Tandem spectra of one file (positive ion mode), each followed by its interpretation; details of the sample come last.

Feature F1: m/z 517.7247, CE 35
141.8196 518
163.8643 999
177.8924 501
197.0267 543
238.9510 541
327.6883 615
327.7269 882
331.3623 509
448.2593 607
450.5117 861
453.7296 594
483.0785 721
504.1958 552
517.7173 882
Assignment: Reads as inorganic or metal-containing ion. (p = 0.65). Observed at 242 s.

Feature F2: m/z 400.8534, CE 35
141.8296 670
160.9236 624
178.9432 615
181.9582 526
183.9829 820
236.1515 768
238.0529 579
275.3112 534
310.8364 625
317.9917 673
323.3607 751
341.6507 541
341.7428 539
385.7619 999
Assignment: Reads as inorganic or metal-containing ion. (p = 0.65). Observed at 313 s.

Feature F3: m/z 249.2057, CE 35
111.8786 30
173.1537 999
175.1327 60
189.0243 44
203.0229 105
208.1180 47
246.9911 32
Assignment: C13H29O4+; most likely C13H28O4 as [M+H]+. No structure assigned. Likely class: Organooxygen compounds. This scan alone may not settle the call. (p = 0.90). Observed at 555 s.

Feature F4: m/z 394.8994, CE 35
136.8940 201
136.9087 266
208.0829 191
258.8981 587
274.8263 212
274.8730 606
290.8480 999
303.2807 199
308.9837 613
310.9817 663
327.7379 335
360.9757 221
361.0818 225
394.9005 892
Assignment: Reads as inorganic or metal-containing ion. (p = 0.65). Observed at 637 s.

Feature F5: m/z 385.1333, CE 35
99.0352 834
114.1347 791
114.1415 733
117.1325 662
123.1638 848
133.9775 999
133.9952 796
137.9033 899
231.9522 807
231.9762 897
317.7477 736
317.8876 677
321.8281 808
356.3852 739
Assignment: Best ion formula, uncertain: C14H25O12+. This scan alone may not settle the call. Much of the strong signal is not assigned to this ion. Observed at 810 s.

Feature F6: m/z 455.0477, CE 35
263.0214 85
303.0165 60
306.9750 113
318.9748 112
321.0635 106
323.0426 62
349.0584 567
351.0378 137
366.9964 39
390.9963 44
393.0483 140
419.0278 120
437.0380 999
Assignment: Mass differences fit H2O to 437.0380, 2 H2O to 419.0278. Ranked ion formulas (unconfirmed): C15H19O14S+, score 0.21. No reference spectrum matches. Observed at 918 s.

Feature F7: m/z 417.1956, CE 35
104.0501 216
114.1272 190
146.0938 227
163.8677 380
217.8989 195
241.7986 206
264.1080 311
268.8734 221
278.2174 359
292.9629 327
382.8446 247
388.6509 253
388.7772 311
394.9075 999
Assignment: No formula scored well. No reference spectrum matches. Observed at 988 s.

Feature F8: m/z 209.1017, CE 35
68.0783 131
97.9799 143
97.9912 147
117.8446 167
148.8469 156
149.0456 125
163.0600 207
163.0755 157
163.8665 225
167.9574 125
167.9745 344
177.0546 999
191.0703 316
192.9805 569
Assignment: Mass differences fit C2H6O to 163.0600. Best ion formula, uncertain: C8H17O6+. Much of the strong signal is not assigned to this ion. Observed at 992 s.

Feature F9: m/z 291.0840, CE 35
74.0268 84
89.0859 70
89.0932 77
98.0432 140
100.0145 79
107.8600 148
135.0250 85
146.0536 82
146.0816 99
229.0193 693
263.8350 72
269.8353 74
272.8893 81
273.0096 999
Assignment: No formula scored well. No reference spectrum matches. Observed at 1021 s.

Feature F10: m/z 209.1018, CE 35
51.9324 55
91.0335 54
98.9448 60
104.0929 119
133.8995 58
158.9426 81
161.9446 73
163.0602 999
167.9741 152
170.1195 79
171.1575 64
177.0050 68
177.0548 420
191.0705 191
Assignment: Mass differences fit C2H6O to 163.0602. Best ion formula, uncertain: C8H17O6+. (p = 0.81). Observed at 1039 s.
Structure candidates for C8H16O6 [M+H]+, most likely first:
Eleutheroside C, CCOC1OC(CO)C(O)C(O)C1O, p=17%
none of these, p=83%

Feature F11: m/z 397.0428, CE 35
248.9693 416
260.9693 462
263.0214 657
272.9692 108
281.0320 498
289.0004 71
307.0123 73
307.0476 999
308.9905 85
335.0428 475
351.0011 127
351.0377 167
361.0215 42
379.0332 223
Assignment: Mass differences fit H2O to 379.0332, CH2O2 to 351.0377, C2H6O to 351.0011. Ranked ion formulas (unconfirmed): C17H14KN2O7+, score 0.58; C13H17O12S+, score 0.37. The first would be C17H14N2O7 as [M+K]+. Under C17H14KN2O7+: fragment formulas: 307.0476 C15H12KN2O3+, 263.0214 C13H8KN2O2+. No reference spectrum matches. Observed at 1068 s.

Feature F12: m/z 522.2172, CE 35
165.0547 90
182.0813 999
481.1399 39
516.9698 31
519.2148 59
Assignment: Ranked ion formulas (unconfirmed): C22H36NO13+, score 0.54. The first would be C22H32O13 as [M+NH4]+. Under C22H36NO13+: main product ions: 182.0813 C9H12NO3+, 165.0547 C9H9O3+. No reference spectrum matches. Observed at 1129 s.

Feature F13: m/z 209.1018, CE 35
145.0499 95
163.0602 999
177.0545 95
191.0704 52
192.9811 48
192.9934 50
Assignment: Mass differences fit C2H6O to 163.0602. C8H17O6+; most likely C8H16O6 as [M+H]+. No structure assigned. (p = 0.83). Observed at 1147 s.
Structure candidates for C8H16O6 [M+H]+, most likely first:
Eleutheroside C, CCOC1OC(CO)C(O)C(O)C1O, p=38%
Ethyl alpha-fructofuranoside, CCOC1(CO)OC(CO)C(O)C1O, p=6%
none of these, p=56%

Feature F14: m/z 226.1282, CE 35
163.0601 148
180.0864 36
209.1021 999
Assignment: Mass differences fit NH3 to 209.1021. Peaks explained: 209.1021 C8H17O6+, 163.0601 C6H11O5+. Best ion formula, uncertain: C8H20NO6+. (p = 0.75). Observed at 1175 s.

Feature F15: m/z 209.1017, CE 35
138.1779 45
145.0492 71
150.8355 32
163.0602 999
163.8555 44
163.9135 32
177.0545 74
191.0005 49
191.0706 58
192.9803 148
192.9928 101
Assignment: Mass differences fit C2H6O to 163.0602. Fragments: 163.0602 C6H11O5+, 145.0492 C6H9O4+. Best ion formula, uncertain: C8H17O6+. (p = 0.83). Observed at 1201 s.
Structure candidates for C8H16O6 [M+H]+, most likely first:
Eleutheroside C, CCOC1OC(CO)C(O)C(O)C1O, p=29%
Ethyl alpha-fructofuranoside, CCOC1(CO)OC(CO)C(O)C1O, p=4%
none of these, p=67%

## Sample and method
Listed for the study as a whole: Petroselinum crispum, blank sample
Acquired on: LTQ-FT (Thermo Fisher Scientific)
Sample metadata: tissue: shoot; organism: Petroselinum crispum; treatment: cultivation shelf grown; cultivar: Paramount
Study: LC-MS analysis of parsley
Repository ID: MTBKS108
